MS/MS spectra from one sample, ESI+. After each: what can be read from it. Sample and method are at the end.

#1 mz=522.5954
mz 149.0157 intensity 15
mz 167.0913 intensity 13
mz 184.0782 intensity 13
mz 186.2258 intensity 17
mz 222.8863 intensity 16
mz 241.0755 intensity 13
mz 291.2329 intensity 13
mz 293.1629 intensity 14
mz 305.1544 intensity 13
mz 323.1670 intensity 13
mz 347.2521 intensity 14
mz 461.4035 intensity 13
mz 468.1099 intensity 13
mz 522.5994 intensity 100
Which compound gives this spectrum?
Ion formula probably C36H76N+. This scan alone may not settle the call. Much of the strong signal is not assigned to this ion. Retention 513 s.

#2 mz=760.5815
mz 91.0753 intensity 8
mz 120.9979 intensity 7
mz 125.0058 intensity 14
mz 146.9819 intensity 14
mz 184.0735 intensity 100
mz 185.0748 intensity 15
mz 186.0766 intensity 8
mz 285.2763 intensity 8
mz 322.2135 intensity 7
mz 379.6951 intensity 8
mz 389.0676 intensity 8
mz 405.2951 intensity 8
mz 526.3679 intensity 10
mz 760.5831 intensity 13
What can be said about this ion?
Probably PC 34:1, C42H82NO8P, as [M+H]+. Confidence 0.74. Retention 503 s.
Annotated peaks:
91.0753 C4H11O2+
184.0735 C5H15NO4P+
285.2763 C18H37O2+
760.5831 C42H83NO8P+ precursor

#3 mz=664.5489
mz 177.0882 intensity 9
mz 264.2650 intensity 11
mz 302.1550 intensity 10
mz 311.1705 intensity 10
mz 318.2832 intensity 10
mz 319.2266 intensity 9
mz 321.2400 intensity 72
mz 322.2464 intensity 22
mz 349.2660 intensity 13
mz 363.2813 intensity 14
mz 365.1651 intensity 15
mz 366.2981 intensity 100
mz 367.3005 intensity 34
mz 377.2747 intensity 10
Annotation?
Ion formula probably C40H74NO6+. This scan alone may not settle the call. Confidence 0.81. Retention 467 s.
Annotated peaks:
319.2266 C20H31O3+
321.2400 C20H33O3+
366.2981 C22H40NO3+

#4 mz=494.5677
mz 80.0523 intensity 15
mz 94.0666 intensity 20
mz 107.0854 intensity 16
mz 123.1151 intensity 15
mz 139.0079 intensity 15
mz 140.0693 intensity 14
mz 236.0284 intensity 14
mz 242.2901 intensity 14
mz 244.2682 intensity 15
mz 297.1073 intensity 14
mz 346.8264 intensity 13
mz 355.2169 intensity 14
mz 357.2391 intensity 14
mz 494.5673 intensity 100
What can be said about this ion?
Ion formula probably C34H72N+. This scan alone may not settle the call. Much of the strong signal is not assigned to this ion. Retention 489 s.

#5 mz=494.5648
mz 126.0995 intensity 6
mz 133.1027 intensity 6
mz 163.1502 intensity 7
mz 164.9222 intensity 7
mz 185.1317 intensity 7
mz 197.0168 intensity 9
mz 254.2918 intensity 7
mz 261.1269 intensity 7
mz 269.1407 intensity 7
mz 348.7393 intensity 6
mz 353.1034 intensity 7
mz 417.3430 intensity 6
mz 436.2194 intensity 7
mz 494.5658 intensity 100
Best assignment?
Ion formula probably C34H72N+. This scan alone may not settle the call. Retention 511 s.

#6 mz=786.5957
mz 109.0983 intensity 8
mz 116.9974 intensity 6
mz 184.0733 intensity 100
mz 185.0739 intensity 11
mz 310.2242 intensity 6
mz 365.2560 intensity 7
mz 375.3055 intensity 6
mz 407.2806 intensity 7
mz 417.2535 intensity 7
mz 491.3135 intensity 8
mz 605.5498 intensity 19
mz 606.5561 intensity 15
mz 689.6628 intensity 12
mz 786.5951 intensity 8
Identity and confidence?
Ion formula probably C44H85NO8P+. Confidence 0.56. Retention 526 s.
Annotated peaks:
184.0733 C5H15NO4P+
375.3055 C28H39+
407.2806 C24H39O5+
417.2535 C25H38O3P+
491.3135 C25H48O7P+
605.5498 C39H73O4+
786.5951 C44H85NO8P+ precursor

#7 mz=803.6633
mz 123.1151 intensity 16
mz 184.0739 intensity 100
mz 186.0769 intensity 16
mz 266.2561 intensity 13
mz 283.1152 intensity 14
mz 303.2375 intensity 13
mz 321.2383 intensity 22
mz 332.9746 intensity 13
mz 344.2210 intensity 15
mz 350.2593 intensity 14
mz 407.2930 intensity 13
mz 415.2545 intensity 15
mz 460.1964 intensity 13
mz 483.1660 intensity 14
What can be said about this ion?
Ion formula probably C45H92N2O7P+. Retention 466 s.

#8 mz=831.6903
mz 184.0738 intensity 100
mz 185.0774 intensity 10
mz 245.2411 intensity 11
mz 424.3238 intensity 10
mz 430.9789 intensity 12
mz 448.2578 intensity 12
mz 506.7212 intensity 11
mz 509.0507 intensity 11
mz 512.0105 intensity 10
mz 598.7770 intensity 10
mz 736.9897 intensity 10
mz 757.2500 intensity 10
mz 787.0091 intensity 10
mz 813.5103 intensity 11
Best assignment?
Tentatively the lipid SM 42:0;O4 (C47H97N2O8P, [M+H-H2O]+). This scan alone may not settle the call. Confidence 0.69. Retention 429 s.
Annotated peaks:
184.0738 C5H15NO4P+

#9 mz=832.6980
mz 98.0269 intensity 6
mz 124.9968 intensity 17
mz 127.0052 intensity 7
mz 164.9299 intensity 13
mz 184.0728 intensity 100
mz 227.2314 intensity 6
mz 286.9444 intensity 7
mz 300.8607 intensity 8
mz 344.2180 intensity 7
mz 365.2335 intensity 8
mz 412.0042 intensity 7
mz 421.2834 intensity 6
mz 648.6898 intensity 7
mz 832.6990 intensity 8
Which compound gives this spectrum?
Ion formula probably C47H96N2O7P+. Retention 458 s.

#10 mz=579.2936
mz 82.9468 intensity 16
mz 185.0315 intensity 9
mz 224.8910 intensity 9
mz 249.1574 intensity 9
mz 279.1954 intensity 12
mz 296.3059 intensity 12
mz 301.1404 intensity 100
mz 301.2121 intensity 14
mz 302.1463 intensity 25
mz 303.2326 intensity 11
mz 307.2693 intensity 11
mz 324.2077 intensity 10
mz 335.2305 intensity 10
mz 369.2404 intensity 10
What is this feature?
Ion formula probably C32H44NaO8+. Confidence 0.57. Retention 455 s.
Annotated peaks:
279.1954 C17H27O3+
301.1404 C16H22NaO4+
301.2121 C18H30NaO2+
303.2326 C20H31O2+

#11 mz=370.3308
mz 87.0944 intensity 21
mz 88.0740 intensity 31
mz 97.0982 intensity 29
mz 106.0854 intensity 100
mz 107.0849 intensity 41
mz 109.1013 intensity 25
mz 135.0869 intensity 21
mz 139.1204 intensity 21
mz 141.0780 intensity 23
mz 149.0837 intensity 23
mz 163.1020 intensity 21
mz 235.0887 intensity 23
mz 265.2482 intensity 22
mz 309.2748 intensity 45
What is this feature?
Ion formula C22H44NO3+; adduct and structure open. Much of the strong signal is not assigned to this ion. Retention 479 s.

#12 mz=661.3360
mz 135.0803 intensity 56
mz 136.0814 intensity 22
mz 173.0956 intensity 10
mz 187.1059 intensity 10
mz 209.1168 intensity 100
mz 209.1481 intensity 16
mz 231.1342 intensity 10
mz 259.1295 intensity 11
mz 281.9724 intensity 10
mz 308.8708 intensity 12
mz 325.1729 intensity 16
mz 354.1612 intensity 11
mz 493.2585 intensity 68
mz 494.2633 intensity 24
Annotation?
Ion formula probably C39H49O9+. Confidence 0.57. Retention 372 s.
Annotated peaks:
135.0803 C9H11O+
173.0956 C12H13O+
209.1168 C12H17O3+
354.1612 C25H22O2+•
493.2585 C30H37O6+
Possible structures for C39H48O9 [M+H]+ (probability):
CC(C)(c1ccc(OCC(O)CO)cc1)c1ccc(OCC(O)COc2ccc(C(C)(C)c3ccc(OCC(O)CO)cc3)cc2)cc1: 0.18
COC(O)COc1ccc(C(C)(C)c2ccc(OCC(O)COc3ccc(C(C)(C)c4ccc(OCC(O)OC)cc4)cc3)cc2)cc1: 0.11
other: 0.71

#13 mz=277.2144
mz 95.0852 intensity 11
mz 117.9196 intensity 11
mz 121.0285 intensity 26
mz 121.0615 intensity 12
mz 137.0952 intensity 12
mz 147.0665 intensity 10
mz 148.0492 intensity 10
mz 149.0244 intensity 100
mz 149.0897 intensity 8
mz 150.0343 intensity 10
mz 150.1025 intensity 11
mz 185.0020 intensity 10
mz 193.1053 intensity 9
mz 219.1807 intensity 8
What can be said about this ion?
By mass alone: 95.0852 C7H11+. Retention 476 s.

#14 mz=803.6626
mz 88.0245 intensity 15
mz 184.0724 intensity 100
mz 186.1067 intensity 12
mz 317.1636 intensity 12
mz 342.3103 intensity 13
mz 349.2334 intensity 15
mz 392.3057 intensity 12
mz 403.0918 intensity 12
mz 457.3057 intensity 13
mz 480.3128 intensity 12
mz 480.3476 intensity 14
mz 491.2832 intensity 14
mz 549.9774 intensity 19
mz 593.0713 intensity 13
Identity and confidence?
Ion formula probably C45H92N2O7P+. This scan alone may not settle the call. Retention 490 s.

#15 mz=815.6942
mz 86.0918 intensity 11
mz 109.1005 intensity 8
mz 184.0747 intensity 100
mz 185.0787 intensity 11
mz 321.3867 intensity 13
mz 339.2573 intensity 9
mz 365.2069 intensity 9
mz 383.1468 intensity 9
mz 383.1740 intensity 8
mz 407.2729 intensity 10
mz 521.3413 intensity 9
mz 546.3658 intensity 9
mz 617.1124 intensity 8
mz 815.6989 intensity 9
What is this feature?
Probably SM 42:1;O2, C47H95N2O6P, as [M+H]+. This scan alone may not settle the call. Confidence 0.72. Retention 523 s.
Annotated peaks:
109.1005 C8H13+
184.0747 C12H10NO+
815.6989 C47H96N2O6P+ precursor

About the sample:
Acquired on: maXis
Run details: run type: blank
Study: Bicarbonate and Pseudomonas 3D
Tags: 3D Microbial culture
